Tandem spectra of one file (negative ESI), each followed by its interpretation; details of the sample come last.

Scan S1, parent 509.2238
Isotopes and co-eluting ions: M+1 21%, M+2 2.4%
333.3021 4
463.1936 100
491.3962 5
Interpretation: Candidate ion formulas, none certain: C35H29N2O2-, score 0.37. Retention 39.9 min. CE 35.

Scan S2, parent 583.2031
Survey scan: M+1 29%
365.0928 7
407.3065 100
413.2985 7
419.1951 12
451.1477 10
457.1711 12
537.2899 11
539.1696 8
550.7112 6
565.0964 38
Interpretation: Best ion formula, uncertain: C27H35O14-. Some main peaks are unassigned, so the spectrum may be mixed. Retention 39.9 min. CE 35.

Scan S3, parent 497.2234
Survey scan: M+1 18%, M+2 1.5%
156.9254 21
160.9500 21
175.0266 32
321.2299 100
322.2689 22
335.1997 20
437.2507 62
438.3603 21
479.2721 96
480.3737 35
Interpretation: Best ion formula, uncertain: C21H37O13-. Some main peaks are unassigned, so the spectrum may be mixed. Retention 39.9 min. CE 35.

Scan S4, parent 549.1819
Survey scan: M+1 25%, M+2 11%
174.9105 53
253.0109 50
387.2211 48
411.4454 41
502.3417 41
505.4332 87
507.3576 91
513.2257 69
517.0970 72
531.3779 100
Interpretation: Best ion formula, uncertain: C23H33O15-. A better scan would help confirm this. Some main peaks are unassigned, so the spectrum may be mixed. Retention 39.9 min. CE 35.

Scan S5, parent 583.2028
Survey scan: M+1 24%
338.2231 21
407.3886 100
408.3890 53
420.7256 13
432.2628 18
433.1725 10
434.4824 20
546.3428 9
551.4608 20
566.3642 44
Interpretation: Best ion formula, uncertain: C27H35O14-. Some main peaks are unassigned, so the spectrum may be mixed. Retention 40.0 min. CE 35.

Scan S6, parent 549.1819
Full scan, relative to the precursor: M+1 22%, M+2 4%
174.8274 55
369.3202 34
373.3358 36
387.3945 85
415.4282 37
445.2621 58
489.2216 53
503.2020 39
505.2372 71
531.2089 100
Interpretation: Best ion formula, uncertain: C23H33O15-. A better scan would help confirm this. Some main peaks are unassigned, so the spectrum may be mixed. Retention 40.0 min. CE 35.

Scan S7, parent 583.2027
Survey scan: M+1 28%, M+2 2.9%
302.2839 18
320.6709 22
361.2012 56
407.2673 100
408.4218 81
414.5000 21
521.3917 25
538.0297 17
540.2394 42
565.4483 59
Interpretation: Best ion formula, uncertain: C27H35O14-. Some main peaks are unassigned, so the spectrum may be mixed. Retention 40.0 min. CE 35.

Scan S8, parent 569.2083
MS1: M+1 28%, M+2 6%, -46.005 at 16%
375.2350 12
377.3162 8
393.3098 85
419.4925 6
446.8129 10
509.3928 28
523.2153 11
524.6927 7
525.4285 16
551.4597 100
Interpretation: Best ion formula, uncertain: C23H37O16-. Another ion of the same compound would help confirm this. Some main peaks are unassigned, so the spectrum may be mixed. Retention 40.0 min. CE 35.

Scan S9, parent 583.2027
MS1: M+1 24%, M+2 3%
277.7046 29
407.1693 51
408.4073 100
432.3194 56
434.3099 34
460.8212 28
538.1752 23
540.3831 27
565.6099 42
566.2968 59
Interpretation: Best ion formula, uncertain: C27H35O14-. Some main peaks are unassigned, so the spectrum may be mixed. Retention 40.0 min. CE 35.

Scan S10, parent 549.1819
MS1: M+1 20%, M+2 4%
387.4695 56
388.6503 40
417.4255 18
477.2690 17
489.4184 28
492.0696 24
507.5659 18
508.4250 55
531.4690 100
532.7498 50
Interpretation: Best ion formula, uncertain: C23H33O15-. A better scan would help confirm this. Some main peaks are unassigned, so the spectrum may be mixed. Retention 40.1 min. CE 35.

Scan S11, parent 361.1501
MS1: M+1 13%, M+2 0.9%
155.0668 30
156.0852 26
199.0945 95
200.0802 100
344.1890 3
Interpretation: Best ion formula, uncertain: C16H25O9-. A better scan would help confirm this. Some main peaks are unassigned, so the spectrum may be mixed. Retention 40.2 min. CE 35.

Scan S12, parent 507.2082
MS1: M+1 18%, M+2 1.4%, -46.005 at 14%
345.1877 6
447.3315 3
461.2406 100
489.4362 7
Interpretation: Best ion formula, uncertain: C22H35O13-. A better scan would help confirm this. Some main peaks are unassigned, so the spectrum may be mixed. Retention 40.2 min. CE 35.

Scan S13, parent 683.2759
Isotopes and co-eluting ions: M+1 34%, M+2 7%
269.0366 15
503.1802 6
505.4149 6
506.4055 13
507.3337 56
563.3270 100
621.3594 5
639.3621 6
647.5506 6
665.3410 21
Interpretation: Candidate ion formulas, none certain: C30H51O13S2-, score 0.16. Retention 40.2 min. CE 35.

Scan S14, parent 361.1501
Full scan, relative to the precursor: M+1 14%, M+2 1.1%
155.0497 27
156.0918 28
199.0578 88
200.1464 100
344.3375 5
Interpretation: Best ion formula, uncertain: C16H25O9-. A better scan would help confirm this. Some main peaks are unassigned, so the spectrum may be mixed. Retention 40.2 min. CE 35.

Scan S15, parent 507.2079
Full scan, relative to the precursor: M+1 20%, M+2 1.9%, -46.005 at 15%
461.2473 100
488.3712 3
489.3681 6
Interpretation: Best ion formula, uncertain: C22H35O13-. A better scan would help confirm this. Some main peaks are unassigned, so the spectrum may be mixed. Retention 40.3 min. CE 35.

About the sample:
Listed for the study as a whole: Petroselinum crispum, blank sample
MS platform: LTQ-FT (Thermo Fisher Scientific)
Run details: cultivar: Paramount; treatment: cultivation shelf grown, 34S labeled; organism: Petroselinum crispum
Dataset: LC-MS analysis of parsley
